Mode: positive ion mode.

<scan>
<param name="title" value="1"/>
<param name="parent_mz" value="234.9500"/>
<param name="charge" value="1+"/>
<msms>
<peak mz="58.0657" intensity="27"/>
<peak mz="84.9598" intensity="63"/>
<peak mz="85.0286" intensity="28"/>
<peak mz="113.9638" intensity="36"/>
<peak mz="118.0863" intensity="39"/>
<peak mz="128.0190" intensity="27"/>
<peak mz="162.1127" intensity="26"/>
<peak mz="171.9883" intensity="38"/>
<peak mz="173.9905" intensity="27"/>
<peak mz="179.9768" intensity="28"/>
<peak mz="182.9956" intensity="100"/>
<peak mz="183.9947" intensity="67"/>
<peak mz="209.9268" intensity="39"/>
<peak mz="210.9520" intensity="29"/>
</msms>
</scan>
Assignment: Unknown. Observed at 14 s.

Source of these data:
Source given for the study: environmental samples
MS platform: Q Exactive
Preparation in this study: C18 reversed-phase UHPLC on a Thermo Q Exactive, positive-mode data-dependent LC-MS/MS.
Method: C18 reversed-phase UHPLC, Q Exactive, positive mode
Data set: EMP 500 Metabolomics
Repository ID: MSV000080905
